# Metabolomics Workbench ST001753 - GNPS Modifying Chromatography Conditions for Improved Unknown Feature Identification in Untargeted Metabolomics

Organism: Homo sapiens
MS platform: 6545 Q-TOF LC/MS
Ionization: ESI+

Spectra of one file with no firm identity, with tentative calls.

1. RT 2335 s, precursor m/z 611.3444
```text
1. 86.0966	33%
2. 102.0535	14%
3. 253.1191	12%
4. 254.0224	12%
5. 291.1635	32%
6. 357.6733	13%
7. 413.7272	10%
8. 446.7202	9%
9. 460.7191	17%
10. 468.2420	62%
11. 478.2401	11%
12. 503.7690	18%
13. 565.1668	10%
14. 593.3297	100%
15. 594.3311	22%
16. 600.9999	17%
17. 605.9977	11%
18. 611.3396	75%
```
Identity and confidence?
Small ions: 102.0535 C4H8NO2+, 86.0966 C5H12N+. Possible markers: 86.0966 (leucine or isoleucine immonium).

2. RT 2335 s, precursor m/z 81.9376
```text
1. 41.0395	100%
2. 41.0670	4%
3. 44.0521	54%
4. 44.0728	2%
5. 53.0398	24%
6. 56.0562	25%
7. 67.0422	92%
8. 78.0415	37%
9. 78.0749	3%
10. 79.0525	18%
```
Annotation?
No annotation.

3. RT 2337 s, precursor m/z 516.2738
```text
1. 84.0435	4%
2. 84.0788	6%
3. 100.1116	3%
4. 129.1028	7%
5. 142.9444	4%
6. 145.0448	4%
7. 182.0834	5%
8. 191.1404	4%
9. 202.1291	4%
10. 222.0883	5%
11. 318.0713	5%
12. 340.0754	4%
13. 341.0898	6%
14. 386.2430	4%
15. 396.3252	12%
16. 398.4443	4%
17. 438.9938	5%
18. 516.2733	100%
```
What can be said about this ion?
Small ions: 129.1028 C6H13N2O+, 100.1116 C6H14N+.
